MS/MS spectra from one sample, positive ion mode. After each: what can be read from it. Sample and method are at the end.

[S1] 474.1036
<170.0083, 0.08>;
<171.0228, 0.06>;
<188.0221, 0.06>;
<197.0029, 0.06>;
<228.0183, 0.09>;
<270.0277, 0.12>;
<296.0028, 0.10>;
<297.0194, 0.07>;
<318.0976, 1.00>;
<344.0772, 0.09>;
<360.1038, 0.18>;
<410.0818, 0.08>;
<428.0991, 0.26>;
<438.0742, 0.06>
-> Likely metal adduct ion. This scan alone may not settle the call. Observed at 428 s.

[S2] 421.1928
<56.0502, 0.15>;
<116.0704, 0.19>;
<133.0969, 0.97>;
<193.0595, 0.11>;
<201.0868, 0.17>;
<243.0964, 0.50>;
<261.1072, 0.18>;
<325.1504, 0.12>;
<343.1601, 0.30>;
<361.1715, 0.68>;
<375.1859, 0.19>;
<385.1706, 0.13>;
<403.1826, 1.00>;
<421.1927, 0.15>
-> [M+H]+ of C16H28N4O9, probably Schizokinen, CC(=O)N(O)CCCNC(=O)CC(O)(CC(=O)NCCCN(O)C(C)=O)C(=O)O. Observed at 428 s.
Chance of each structure for C16H28N4O9 [M+H]+: Schizokinen, CC(=O)N(O)CCCNC(=O)CC(O)(CC(=O)NCCCN(O)C(C)=O)C(=O)O: 80% | something else: 20%

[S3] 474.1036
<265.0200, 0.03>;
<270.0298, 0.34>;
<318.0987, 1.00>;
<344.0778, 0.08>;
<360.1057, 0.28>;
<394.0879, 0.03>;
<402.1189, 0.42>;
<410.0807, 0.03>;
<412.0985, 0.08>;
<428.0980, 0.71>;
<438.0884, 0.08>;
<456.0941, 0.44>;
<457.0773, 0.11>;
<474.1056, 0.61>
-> Likely metal adduct ion. Observed at 429 s.

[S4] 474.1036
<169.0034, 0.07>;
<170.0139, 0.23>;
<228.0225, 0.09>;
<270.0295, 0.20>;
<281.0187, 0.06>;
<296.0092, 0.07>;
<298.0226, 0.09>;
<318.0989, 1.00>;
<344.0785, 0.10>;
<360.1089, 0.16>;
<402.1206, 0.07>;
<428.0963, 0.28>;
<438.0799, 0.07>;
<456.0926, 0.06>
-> Likely metal adduct ion. This scan alone may not settle the call. Observed at 429 s.

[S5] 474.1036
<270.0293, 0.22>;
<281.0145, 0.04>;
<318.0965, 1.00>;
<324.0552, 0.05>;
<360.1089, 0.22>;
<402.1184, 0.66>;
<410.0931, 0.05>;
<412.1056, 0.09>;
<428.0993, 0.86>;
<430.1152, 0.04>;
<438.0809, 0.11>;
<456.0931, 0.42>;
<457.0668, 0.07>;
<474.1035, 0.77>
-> Likely metal adduct ion. Observed at 430 s.

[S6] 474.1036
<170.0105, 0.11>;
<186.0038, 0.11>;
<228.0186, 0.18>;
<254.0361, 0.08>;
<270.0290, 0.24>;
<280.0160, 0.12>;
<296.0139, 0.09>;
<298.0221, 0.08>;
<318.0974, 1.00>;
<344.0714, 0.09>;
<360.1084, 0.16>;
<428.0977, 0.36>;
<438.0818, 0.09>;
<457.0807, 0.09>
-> Likely metal adduct ion. This scan alone may not settle the call. Observed at 430 s.

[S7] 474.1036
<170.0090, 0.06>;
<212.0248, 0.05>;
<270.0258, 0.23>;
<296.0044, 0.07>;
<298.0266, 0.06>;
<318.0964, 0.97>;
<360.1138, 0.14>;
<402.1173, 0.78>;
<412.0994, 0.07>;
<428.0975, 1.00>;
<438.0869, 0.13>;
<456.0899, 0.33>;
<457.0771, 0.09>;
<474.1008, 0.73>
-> Likely metal adduct ion. Observed at 430 s.

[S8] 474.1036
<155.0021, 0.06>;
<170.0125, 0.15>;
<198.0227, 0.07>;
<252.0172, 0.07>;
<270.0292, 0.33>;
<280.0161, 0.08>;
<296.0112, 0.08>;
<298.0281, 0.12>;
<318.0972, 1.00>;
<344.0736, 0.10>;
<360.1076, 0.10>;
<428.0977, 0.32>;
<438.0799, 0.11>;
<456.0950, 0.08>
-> Likely metal adduct ion. This scan alone may not settle the call. Observed at 430 s.

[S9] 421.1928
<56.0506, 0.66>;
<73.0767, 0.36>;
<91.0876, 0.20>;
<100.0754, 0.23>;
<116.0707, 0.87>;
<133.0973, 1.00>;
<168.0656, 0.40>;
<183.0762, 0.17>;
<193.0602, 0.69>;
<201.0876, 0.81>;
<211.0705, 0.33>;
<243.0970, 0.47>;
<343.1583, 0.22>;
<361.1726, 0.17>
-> [M+H]+ of C16H28N4O9, probably Schizokinen, CC(=O)N(O)CCCNC(=O)CC(O)(CC(=O)NCCCN(O)C(C)=O)C(=O)O. Observed at 430 s.
Chance of each structure for C16H28N4O9 [M+H]+: Schizokinen, CC(=O)N(O)CCCNC(=O)CC(O)(CC(=O)NCCCN(O)C(C)=O)C(=O)O: 76% | CC(=O)N(O)CCCNC(=O)CC(O)(CC(=O)O)C(=O)NCCCN(O)C(C)=O (in silico): 5% | something else: 19%

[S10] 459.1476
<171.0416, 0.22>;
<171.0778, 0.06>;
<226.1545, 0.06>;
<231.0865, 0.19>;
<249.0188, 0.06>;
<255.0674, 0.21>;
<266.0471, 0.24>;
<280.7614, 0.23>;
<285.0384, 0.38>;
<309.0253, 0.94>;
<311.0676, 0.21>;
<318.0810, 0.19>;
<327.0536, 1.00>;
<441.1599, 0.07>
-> [M+K]+ of C16H28N4O9, probably Schizokinen, CC(=O)N(O)CCCNC(=O)CC(O)(CC(=O)NCCCN(O)C(C)=O)C(=O)O. This ion alone may not settle the call. Observed at 431 s.

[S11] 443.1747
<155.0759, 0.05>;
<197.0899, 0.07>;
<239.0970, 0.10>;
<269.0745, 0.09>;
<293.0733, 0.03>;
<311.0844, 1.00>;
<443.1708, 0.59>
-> [M+Na]+ of C16H28N4O9, probably Schizokinen, CC(=O)N(O)CCCNC(=O)CC(O)(CC(=O)NCCCN(O)C(C)=O)C(=O)O. Observed at 431 s.
Chance of each structure for C16H28N4O9 [M+Na]+: Schizokinen, CC(=O)N(O)CCCNC(=O)CC(O)(CC(=O)NCCCN(O)C(C)=O)C(=O)O: 72% | CC(CCN(O)C=O)NC(=O)CC(O)(CC(=O)NC(C)CCN(O)C=O)C(=O)O: 6% | something else: 22%

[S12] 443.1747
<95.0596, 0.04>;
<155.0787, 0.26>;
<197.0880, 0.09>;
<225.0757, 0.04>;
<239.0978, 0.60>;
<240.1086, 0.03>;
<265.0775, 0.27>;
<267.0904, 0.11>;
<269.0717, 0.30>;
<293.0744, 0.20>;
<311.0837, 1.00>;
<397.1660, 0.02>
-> [M+Na]+ of C16H28N4O9, probably Schizokinen, CC(=O)N(O)CCCNC(=O)CC(O)(CC(=O)NCCCN(O)C(C)=O)C(=O)O. Observed at 431 s.
Chance of each structure for C16H28N4O9 [M+Na]+: Schizokinen, CC(=O)N(O)CCCNC(=O)CC(O)(CC(=O)NCCCN(O)C(C)=O)C(=O)O: 72% | CC(CCN(O)C=O)NC(=O)CC(O)(CC(=O)NC(C)CCN(O)C=O)C(=O)O: 6% | something else: 22%

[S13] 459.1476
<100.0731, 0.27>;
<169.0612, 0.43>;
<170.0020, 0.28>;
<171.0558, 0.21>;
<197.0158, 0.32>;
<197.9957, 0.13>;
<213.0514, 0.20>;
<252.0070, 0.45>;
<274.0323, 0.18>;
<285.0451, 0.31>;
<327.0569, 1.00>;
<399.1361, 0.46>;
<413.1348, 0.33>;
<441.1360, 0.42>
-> Tentatively Schizokinen, CC(=O)N(O)CCCNC(=O)CC(O)(CC(=O)NCCCN(O)C(C)=O)C(=O)O (C16H28N4O9, [M+K]+). Likely class: Fatty Acyls. This ion alone may not settle the call. Observed at 432 s.

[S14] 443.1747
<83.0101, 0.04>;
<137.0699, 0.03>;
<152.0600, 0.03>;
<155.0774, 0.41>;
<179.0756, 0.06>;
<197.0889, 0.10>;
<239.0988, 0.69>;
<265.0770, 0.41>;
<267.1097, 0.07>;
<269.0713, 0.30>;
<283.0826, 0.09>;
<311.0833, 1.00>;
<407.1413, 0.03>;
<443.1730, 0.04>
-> [M+Na]+ of C16H28N4O9, probably Schizokinen, CC(=O)N(O)CCCNC(=O)CC(O)(CC(=O)NCCCN(O)C(C)=O)C(=O)O. Observed at 432 s.
Chance of each structure for C16H28N4O9 [M+Na]+: Schizokinen, CC(=O)N(O)CCCNC(=O)CC(O)(CC(=O)NCCCN(O)C(C)=O)C(=O)O: 72% | CC(CCN(O)C=O)NC(=O)CC(O)(CC(=O)NC(C)CCN(O)C=O)C(=O)O: 6% | something else: 22%

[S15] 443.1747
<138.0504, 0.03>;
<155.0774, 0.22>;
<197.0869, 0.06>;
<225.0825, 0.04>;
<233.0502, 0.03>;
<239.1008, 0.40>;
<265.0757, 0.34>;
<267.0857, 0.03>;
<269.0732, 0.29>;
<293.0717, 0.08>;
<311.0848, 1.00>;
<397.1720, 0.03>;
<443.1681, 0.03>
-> [M+Na]+ of C16H28N4O9, probably Schizokinen, CC(=O)N(O)CCCNC(=O)CC(O)(CC(=O)NCCCN(O)C(C)=O)C(=O)O. Likely class: Fatty Acyls. Observed at 433 s.
Chance of each structure for C16H28N4O9 [M+Na]+: Schizokinen, CC(=O)N(O)CCCNC(=O)CC(O)(CC(=O)NCCCN(O)C(C)=O)C(=O)O: 72% | CC(CCN(O)C=O)NC(=O)CC(O)(CC(=O)NC(C)CCN(O)C=O)C(=O)O: 6% | something else: 22%

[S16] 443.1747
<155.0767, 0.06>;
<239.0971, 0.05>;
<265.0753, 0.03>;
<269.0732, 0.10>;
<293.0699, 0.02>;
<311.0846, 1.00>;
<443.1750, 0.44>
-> [M+Na]+ of C16H28N4O9, probably Schizokinen, CC(=O)N(O)CCCNC(=O)CC(O)(CC(=O)NCCCN(O)C(C)=O)C(=O)O. Observed at 433 s.
Chance of each structure for C16H28N4O9 [M+Na]+: Schizokinen, CC(=O)N(O)CCCNC(=O)CC(O)(CC(=O)NCCCN(O)C(C)=O)C(=O)O: 72% | CC(CCN(O)C=O)NC(=O)CC(O)(CC(=O)NC(C)CCN(O)C=O)C(=O)O: 6% | something else: 22%

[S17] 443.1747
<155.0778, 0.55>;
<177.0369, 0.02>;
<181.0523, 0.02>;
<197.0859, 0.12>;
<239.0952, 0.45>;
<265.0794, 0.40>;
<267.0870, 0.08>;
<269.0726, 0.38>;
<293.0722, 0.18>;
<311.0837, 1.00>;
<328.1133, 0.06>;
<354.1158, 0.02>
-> [M+Na]+ of C16H28N4O9, probably Schizokinen, CC(=O)N(O)CCCNC(=O)CC(O)(CC(=O)NCCCN(O)C(C)=O)C(=O)O. Observed at 433 s.
Chance of each structure for C16H28N4O9 [M+Na]+: Schizokinen, CC(=O)N(O)CCCNC(=O)CC(O)(CC(=O)NCCCN(O)C(C)=O)C(=O)O: 72% | CC(CCN(O)C=O)NC(=O)CC(O)(CC(=O)NC(C)CCN(O)C=O)C(=O)O: 6% | something else: 22%

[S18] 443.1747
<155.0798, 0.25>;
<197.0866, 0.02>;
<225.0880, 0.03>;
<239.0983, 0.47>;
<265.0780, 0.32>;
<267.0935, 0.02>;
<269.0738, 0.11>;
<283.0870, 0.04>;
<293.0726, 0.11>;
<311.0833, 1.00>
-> [M+Na]+ of C16H28N4O9, probably Schizokinen, CC(=O)N(O)CCCNC(=O)CC(O)(CC(=O)NCCCN(O)C(C)=O)C(=O)O. Likely class: Fatty Acyls. Observed at 434 s.
Chance of each structure for C16H28N4O9 [M+Na]+: Schizokinen, CC(=O)N(O)CCCNC(=O)CC(O)(CC(=O)NCCCN(O)C(C)=O)C(=O)O: 72% | CC(CCN(O)C=O)NC(=O)CC(O)(CC(=O)NC(C)CCN(O)C=O)C(=O)O: 6% | something else: 22%

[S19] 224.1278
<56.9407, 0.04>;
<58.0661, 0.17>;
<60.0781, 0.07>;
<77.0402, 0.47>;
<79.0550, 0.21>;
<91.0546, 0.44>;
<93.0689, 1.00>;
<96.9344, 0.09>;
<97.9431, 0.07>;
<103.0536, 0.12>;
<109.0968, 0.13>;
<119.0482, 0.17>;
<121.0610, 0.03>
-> Ion formula C12H18NO3+; adduct and structure open. This scan alone may not settle the call. Observed at 438 s.

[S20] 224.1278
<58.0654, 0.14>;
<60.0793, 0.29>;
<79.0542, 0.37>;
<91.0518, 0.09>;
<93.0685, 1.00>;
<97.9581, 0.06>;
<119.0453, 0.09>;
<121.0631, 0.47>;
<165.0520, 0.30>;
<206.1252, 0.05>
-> Ion formula C12H18NO3+; adduct and structure open. This scan alone may not settle the call. Observed at 438 s.

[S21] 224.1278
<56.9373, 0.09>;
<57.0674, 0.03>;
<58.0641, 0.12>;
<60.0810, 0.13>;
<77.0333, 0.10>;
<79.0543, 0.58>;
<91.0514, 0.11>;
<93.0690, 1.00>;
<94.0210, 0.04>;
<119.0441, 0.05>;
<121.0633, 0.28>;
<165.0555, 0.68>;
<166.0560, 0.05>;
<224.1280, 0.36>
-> Ion formula C12H18NO3+; adduct and structure open. This scan alone may not settle the call. Observed at 439 s.

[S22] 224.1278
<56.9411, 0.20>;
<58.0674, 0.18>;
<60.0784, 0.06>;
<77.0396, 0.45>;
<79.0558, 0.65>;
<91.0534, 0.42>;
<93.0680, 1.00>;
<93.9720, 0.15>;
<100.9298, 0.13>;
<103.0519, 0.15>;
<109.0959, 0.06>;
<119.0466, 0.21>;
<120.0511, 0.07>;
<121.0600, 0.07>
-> Ion formula C12H18NO3+; adduct and structure open. This scan alone may not settle the call. Much of the strong signal is not assigned to this ion. Observed at 439 s.

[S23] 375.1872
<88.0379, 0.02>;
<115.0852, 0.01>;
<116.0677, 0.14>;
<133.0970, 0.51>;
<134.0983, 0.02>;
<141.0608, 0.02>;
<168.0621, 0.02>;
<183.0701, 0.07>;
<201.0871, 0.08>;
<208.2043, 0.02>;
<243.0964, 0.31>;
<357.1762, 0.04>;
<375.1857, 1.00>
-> Ion C15H27N4O7+, likely [M+H]+ of C15H26N4O7; structure open. Observed at 440 s.
Chance of each structure for C15H26N4O7 [M+H]+: CC(=O)N(O)CCCNC(=O)CC(=O)CC(=O)NCCCN(O)C(C)=O (in silico): 17% | bis[(2R)-2,5-diaminopentanoyl] 2-oxopentanedioate, NCCCC(N)C(=O)OC(=O)CCC(=O)C(=O)OC(=O)C(N)CCCN: 3% | something else: 80%

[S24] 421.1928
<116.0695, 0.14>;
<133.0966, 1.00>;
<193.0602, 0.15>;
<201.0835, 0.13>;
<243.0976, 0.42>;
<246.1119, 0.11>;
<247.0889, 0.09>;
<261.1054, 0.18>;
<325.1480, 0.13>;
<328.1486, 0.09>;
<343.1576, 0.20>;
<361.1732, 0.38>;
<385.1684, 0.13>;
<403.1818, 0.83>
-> Tentatively Schizokinen, CC(=O)N(O)CCCNC(=O)CC(O)(CC(=O)NCCCN(O)C(C)=O)C(=O)O (C16H28N4O9, [M+H]+). Observed at 440 s.
Chance of each structure for C16H28N4O9 [M+H]+: Schizokinen, CC(=O)N(O)CCCNC(=O)CC(O)(CC(=O)NCCCN(O)C(C)=O)C(=O)O: 64% | CC(=O)N(O)CCCNC(=O)CC(O)(CC(=O)O)C(=O)NCCCN(O)C(C)=O (in silico): 3% | something else: 33%

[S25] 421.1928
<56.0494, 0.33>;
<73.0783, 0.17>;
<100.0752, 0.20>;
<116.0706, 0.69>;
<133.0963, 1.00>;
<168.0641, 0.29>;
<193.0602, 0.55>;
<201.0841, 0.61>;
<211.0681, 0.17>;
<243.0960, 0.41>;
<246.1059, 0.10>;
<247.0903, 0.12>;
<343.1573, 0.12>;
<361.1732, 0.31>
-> [M+H]+ of C16H28N4O9, probably Schizokinen, CC(=O)N(O)CCCNC(=O)CC(O)(CC(=O)NCCCN(O)C(C)=O)C(=O)O. Observed at 440 s.
Chance of each structure for C16H28N4O9 [M+H]+: Schizokinen, CC(=O)N(O)CCCNC(=O)CC(O)(CC(=O)NCCCN(O)C(C)=O)C(=O)O: 75% | CC(=O)N(O)CCCNC(=O)CC(O)(CC(=O)O)C(=O)NCCCN(O)C(C)=O (in silico): 5% | something else: 20%

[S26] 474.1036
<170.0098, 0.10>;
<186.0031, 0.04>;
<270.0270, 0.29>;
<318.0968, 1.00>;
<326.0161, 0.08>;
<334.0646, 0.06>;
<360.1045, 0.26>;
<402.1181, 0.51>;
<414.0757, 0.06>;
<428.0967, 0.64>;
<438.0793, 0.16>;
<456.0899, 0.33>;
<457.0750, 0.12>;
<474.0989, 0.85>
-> Likely metal adduct ion. Observed at 441 s.

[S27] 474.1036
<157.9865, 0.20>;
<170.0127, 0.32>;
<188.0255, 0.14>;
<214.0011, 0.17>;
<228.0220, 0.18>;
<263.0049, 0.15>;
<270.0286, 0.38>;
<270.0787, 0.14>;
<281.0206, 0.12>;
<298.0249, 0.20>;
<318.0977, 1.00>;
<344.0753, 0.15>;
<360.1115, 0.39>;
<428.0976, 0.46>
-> Likely metal adduct ion. This scan alone may not settle the call. Observed at 441 s.

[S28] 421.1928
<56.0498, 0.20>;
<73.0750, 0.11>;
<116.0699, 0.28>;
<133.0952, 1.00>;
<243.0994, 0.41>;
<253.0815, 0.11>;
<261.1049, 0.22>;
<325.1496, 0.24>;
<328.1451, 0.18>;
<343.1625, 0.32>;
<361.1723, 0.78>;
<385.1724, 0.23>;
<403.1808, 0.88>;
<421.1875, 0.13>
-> [M+H]+ of C16H28N4O9, probably Schizokinen, CC(=O)N(O)CCCNC(=O)CC(O)(CC(=O)NCCCN(O)C(C)=O)C(=O)O. Observed at 441 s.

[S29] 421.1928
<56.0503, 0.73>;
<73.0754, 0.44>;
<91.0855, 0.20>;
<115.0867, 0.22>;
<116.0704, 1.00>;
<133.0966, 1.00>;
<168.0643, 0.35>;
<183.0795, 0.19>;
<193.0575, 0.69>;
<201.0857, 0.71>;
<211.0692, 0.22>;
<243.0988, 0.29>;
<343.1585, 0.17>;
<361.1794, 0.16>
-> [M+H]+ of C16H28N4O9, probably Schizokinen, CC(=O)N(O)CCCNC(=O)CC(O)(CC(=O)NCCCN(O)C(C)=O)C(=O)O. Likely class: Fatty Acyls. Observed at 441 s.
Chance of each structure for C16H28N4O9 [M+H]+: Schizokinen, CC(=O)N(O)CCCNC(=O)CC(O)(CC(=O)NCCCN(O)C(C)=O)C(=O)O: 75% | CC(=O)N(O)CCCNC(=O)CC(O)(CC(=O)O)C(=O)NCCCN(O)C(C)=O (in silico): 5% | something else: 20%

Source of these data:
Mass spectrometer: 6530A Q-TOF LC/MS
Preparation in this study: Standards analysed by LC-MS/MS on an Agilent 6530A Q-TOF with collision energies of 10, 20 and 30 eV.
Run type: standard
Material: schizokinen (precursor m/z 421)
Data set: Schizokinen and its analogues - MS2 - molecular networking
Accession: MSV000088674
